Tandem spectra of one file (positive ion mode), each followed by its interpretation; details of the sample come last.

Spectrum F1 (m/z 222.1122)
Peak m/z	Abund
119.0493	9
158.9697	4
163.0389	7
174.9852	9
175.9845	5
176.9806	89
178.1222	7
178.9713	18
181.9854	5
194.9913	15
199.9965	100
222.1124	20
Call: Best ion formula, uncertain: C12H16NO3+. A better scan would help confirm this. Some main peaks are unassigned, so the spectrum may be mixed. It comes off at 6.9 min.

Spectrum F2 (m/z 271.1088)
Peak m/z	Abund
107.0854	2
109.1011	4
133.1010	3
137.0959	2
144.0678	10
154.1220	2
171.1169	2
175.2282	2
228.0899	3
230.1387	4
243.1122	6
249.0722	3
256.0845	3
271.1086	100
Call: Best ion formula, uncertain: C13H20O4P+. This spectrum alone may not be enough to confirm it. It comes off at 6.6 min.

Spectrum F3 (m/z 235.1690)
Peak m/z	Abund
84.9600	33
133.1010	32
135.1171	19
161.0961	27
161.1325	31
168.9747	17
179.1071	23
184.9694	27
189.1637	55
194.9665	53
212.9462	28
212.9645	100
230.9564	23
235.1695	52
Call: Ion C15H23O2+, likely [M+H]+ of C15H22O2; structure open. It comes off at 6.7 min.

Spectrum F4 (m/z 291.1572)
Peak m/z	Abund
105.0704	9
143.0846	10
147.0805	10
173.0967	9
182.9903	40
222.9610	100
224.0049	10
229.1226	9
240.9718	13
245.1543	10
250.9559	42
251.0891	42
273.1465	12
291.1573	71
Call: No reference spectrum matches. No formula scored well. Neutral losses: H2O to 273.1465. By mass alone: 105.0704 C8H9+. It comes off at 6.9 min.

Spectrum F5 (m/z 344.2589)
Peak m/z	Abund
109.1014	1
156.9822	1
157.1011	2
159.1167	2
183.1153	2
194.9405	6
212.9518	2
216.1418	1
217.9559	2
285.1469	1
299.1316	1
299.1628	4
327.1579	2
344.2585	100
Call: Best ion formula, uncertain: C22H34NO2+. It comes off at 6.9 min.

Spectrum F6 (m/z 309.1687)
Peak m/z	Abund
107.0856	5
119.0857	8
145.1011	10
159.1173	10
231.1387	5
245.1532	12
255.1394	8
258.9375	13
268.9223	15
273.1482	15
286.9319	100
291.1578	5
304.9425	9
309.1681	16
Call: Ion formula C17H25O5+; adduct and structure open. A better scan would help confirm this. Some main peaks are unassigned, so the spectrum may be mixed. It comes off at 6.5 min.

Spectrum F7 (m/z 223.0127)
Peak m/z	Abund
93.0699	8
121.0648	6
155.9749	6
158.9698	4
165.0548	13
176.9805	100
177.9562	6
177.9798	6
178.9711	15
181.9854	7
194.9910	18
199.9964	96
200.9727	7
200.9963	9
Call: Likely metal adduct ion. Confidence 0.56. It comes off at 6.6 min.

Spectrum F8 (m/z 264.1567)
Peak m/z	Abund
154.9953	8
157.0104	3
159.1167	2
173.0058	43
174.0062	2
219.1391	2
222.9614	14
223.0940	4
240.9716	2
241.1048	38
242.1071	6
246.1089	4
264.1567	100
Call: Ion formula C13H23NNaO3+; adduct and structure open. This ion alone may not settle the call. It comes off at 6.5 min.

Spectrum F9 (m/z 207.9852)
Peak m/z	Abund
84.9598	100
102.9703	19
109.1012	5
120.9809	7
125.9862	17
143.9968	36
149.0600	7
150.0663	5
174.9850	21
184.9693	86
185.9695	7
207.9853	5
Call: Likely inorganic or metal-containing ion. Confidence 0.80. It comes off at 6.7 min.

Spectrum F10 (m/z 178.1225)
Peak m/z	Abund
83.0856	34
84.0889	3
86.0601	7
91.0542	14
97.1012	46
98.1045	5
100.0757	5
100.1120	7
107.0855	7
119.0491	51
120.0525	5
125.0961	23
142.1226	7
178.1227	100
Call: Ion C11H16NO+, likely [M+H]+ of C11H15NO; structure open. Confidence 0.74. It comes off at 6.6 min.
Assigned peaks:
  83.0856: C6H11+ loss of C5H5NO
  86.0601: C4H8NO+ loss of C7H8
  91.0542: C7H7+ loss of C4H9NO
  97.1012: C7H13+ loss of C4H3NO
  100.0757: C5H10NO+ loss of C6H6
  107.0855: C8H11+ loss of C3H5NO
  119.0491: C8H7O+ loss of C3H9N
  125.0961: C8H13O+ loss of C3H3N
  178.1227: precursor

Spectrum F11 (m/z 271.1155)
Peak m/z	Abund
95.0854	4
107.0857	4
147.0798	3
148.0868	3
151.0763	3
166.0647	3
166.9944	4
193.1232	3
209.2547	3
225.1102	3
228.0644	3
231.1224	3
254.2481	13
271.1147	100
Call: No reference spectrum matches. No formula scored well. Neutral losses: CH2O2 to 225.1102. By mass alone: 148.0868 C8H10N3+, 107.0857 C8H11+, 95.0854 C7H11+. It comes off at 6.5 min.

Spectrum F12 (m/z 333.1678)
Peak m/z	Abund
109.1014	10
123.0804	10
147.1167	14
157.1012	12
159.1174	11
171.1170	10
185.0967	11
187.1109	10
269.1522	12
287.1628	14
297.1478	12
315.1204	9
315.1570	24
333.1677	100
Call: Ion formula C19H25O5+; adduct and structure open. A better scan would help confirm this. Confidence 0.96. It comes off at 6.7 min.
Assigned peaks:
  109.1014: C8H13+
  123.0804: C8H11O+
  147.1167: C11H15+ loss of C8H10O5
  157.1012: C12H13+ loss of C7H12O5
  159.1174: C12H15+ loss of C7H10O5
  171.1170: C13H15+ loss of C6H10O5
  185.0967: C13H13O+ loss of C6H12O4
  187.1109: C13H15O+ loss of C6H10O4
  287.1628: C18H23O3+ loss of CH2O2
  297.1478: C19H21O3+ loss of 2 H2O
  333.1677: precursor

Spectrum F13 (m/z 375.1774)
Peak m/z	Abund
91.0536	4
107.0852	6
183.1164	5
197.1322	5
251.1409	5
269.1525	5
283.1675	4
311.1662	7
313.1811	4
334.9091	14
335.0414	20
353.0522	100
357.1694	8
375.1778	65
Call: Best ion formula, uncertain: C19H28NaO6+. A better scan would help confirm this. It comes off at 6.9 min.

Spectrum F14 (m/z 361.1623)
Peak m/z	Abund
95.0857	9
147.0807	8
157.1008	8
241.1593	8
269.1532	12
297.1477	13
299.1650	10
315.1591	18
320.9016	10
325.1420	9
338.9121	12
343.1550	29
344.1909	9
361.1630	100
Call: Best ion formula, uncertain: C18H26NaO6+. Confidence 0.58. It comes off at 6.5 min.
Assigned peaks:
  95.0857: C7H11+
  147.0807: C10H11O+
  157.1008: C12H13+
  241.1593: C17H21O+ loss of CH5NaO5
  269.1532: C18H21O2+ loss of H5NaO4
  297.1477: C17H22NaO3+ loss of CH2O2 + H2O
  361.1630: precursor

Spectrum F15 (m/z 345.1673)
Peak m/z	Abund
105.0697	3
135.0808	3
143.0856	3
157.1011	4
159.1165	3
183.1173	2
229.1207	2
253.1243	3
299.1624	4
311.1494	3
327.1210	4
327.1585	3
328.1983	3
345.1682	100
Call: Best ion formula, uncertain: C18H26NaO5+. Confidence 0.87. It comes off at 6.7 min.
Assigned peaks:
  105.0697: C8H9+
  135.0808: C9H11O+
  143.0856: C11H11+
  157.1011: C12H13+ loss of C6H13NaO5
  159.1165: C12H15+ loss of C6H11NaO5
  183.1173: C14H15+ loss of C4H11NaO5
  229.1207: C13H18NaO2+ loss of C5H8O3
  299.1624: C17H24NaO3+ loss of CH2O2
  345.1682: precursor

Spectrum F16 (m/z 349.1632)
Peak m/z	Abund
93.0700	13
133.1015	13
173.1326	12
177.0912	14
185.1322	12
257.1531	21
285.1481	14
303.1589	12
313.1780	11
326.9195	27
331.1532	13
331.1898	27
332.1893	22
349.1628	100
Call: Best ion formula, uncertain: C19H25O6+. Confidence 0.58. It comes off at 6.8 min.
Assigned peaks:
  93.0700: C7H9+
  133.1015: C10H13+
  173.1326: C13H17+ loss of C6H8O6
  177.0912: C11H13O2+ loss of C8H12O4
  185.1322: C14H17+ loss of C5H8O6
  257.1531: C17H21O2+ loss of C2H4O4
  285.1481: C18H21O3+ loss of CH2O2 + H2O
  303.1589: C18H23O4+ loss of CH2O2
  331.1532: C19H23O5+ loss of H2O
  349.1628: precursor

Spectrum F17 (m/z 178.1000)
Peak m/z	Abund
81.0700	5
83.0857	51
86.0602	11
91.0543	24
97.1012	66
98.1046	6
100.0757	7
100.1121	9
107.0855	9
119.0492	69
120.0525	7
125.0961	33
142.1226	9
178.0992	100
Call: Tentatively 8-chlorooctanamide, NC(=O)CCCCCCCCl (C8H16ClNO, [M+H]+). Confidence 0.52. It comes off at 6.7 min.
Assigned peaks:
  81.0700: C6H9+ loss of C2H8ClNO
  83.0857: C6H11+ loss of C2H6ClNO
  86.0602: C4H8NO+ loss of C4H9Cl
  97.1012: C7H13+ loss of CH4ClNO
  100.0757: C5H10NO+ loss of C3H7Cl
  100.1121: C6H14N+ loss of C2H3ClO
  142.1226: C8H16NO+ loss of HCl
  178.0992: precursor
Chance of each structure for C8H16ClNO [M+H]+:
  8-chlorooctanamide, NC(=O)CCCCCCCCl: 0.52
  none of these: 0.48

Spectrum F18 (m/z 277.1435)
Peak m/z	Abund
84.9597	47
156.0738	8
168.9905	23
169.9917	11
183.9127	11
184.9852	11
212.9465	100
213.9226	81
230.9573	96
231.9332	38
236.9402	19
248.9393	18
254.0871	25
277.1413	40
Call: Ion formula C16H21O4+; adduct and structure open. A better scan would help confirm this. Some main peaks are unassigned, so the spectrum may be mixed. It comes off at 6.9 min.

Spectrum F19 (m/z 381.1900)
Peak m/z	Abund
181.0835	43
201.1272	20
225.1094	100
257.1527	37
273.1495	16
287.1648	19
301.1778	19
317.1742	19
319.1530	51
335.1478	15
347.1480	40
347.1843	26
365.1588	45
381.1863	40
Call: Best ion formula, uncertain: C20H29O7+. Confidence 0.84. It comes off at 6.8 min.
Assigned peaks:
  201.1272: C14H17O+ loss of C6H12O6
  257.1527: C17H21O2+ loss of C3H8O5
  273.1495: C17H21O3+ loss of C3H8O4
  287.1648: C18H23O3+ loss of C2H6O4
  317.1742: C19H25O4+ loss of CH2O2 + H2O
  319.1530: C18H23O5+ loss of C2H6O2
  335.1478: C18H23O6+ loss of C2H6O
  347.1480: C19H23O6+ loss of CH6O
  365.1588: C19H25O7+ loss of CH4

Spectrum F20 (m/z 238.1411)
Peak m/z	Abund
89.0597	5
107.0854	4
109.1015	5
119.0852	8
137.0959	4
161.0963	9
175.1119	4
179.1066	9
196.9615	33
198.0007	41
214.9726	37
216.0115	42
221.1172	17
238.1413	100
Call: Ion formula C11H21NNaO3+; adduct and structure open. This ion alone may not settle the call. Some main peaks are unassigned, so the spectrum may be mixed. It comes off at 6.6 min.

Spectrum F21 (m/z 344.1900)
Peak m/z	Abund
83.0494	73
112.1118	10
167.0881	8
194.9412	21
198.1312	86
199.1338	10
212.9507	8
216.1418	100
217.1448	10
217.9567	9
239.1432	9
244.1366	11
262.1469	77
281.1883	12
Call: Ion C17H30NO4S+, likely [M+H]+ of C17H29NO4S; structure open. A better scan would help confirm this. Confidence 0.74. It comes off at 6.8 min.
Assigned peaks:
  83.0494: C5H7O+
  112.1118: C7H14N+
  167.0881: C10H15S+ loss of C7H15NO4
  198.1312: C11H20NS+ loss of C6H10O4
  216.1418: C11H22NOS+ loss of C6H8O3
  239.1432: C17H19O+ loss of H11NO3S
  244.1366: C12H22NO2S+ loss of C5H8O2
  262.1469: C12H24NO3S+ loss of C5H6O

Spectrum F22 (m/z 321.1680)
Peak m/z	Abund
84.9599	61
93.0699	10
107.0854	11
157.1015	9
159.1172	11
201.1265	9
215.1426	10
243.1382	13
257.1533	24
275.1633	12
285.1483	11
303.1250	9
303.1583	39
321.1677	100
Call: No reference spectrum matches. No formula scored well. Neutral losses: H2O to 303.1583, 2 H2O to 285.1483, CH2O2 to 275.1633, CH2O2 + H2O to 257.1533. By mass alone: 159.1172 C12H15+, 157.1015 C12H13+, 107.0854 C8H11+, 93.0699 C7H9+. It comes off at 6.6 min.

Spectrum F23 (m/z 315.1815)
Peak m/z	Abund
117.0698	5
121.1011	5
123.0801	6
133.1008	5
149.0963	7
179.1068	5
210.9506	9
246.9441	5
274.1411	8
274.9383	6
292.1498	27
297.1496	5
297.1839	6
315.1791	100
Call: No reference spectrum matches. No formula scored well. By mass alone: 149.0963 C10H13O+, 133.1008 C10H13+, 121.1011 C9H13+, 117.0698 C9H9+. It comes off at 6.7 min.

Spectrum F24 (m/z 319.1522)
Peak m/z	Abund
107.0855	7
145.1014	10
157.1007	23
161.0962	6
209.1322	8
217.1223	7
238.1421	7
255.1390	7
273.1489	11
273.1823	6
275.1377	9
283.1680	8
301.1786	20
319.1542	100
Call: Ion formula C18H23O5+; adduct and structure open. A better scan would help confirm this. Confidence 0.94. It comes off at 6.5 min.
Assigned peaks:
  107.0855: C8H11+
  145.1014: C11H13+ loss of C7H10O5
  157.1007: C12H13+ loss of C6H10O5
  161.0962: C11H13O+ loss of C7H10O4
  209.1322: C16H17+ loss of C2H6O5
  217.1223: C14H17O2+ loss of C4H6O3
  255.1390: C17H19O2+ loss of CH2O2 + H2O
  273.1489: C17H21O3+ loss of CH2O2
  319.1542: precursor

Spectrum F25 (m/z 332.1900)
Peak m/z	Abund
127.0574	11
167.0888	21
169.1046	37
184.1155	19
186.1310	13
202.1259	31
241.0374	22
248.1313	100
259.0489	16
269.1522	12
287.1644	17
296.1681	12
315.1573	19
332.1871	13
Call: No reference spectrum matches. Candidate ion formulas, none certain: C16H30NO4S+ (68% of fragment height). It comes off at 6.8 min.

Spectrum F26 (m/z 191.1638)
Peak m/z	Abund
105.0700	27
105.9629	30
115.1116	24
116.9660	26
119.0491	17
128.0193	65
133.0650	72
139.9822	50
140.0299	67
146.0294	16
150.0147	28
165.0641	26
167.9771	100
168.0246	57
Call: Best ion formula, uncertain: C10H23O3+. A better scan would help confirm this. Some main peaks are unassigned, so the spectrum may be mixed. It comes off at 6.9 min.

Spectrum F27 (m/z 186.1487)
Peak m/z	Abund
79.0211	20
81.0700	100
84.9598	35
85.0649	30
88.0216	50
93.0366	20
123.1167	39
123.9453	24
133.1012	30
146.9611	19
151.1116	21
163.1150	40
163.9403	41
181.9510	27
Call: Best ion formula, uncertain: C10H20NO2+. Some main peaks are unassigned, so the spectrum may be mixed. It comes off at 6.8 min.

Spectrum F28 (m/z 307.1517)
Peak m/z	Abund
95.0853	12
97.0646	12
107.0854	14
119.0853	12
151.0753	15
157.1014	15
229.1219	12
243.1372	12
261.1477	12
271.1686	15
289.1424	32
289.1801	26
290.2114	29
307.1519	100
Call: Best ion formula, uncertain: C15H24NaO5+. Confidence 0.78. It comes off at 6.6 min.
Assigned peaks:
  95.0853: C7H11+
  97.0646: C6H9O+
  107.0854: C8H11+
  119.0853: C9H11+ loss of C6H13NaO5
  151.0753: C9H11O2+ loss of C6H13NaO3
  157.1014: C12H13+ loss of C3H11NaO5
  229.1219: C15H17O2+ loss of H7NaO3
  289.1424: C15H22NaO4+ loss of H2O
  307.1519: precursor

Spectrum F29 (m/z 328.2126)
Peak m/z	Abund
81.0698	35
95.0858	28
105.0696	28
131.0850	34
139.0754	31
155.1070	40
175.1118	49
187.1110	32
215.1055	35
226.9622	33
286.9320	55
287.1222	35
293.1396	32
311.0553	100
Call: Best ion formula, uncertain: C17H30NO5+. A better scan would help confirm this. Confidence 0.79. It comes off at 6.6 min.
Assigned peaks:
  81.0698: C6H9+
  95.0858: C7H11+
  105.0696: C8H9+
  131.0850: C10H11+ loss of C7H19NO5
  139.0754: C8H11O2+ loss of C9H19NO3
  155.1070: C9H15O2+ loss of C8H15NO3
  175.1118: C12H15O+ loss of C5H15NO4
Chance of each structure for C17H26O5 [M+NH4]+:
  Hymenolide, C=C1C(=O)OC2CC(C)C3CC(O)OC(OCC)C3(C)CC12: 0.10
  Dimethylhymenoxon, C=C1C(=O)OC2CC(C)C3CC(OC)OC(OC)C3(C)CC12: 0.06
  Botrydial, CC(=O)OC1CC(C)C(C=O)C2(O)C1C(C)(C)CC2(C)C=O: 0.04
  none of these: 0.80

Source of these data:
Source given for the study: environmental samples
Mass spectrometer: Q Exactive
Preparation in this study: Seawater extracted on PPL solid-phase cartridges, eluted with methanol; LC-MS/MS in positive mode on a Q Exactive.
Extract: PPL solid-phase extraction
Material: seawater dissolved organic matter
Method: positive mode
Study: Marine DOM Hawaii K-Bay Survey
Tags: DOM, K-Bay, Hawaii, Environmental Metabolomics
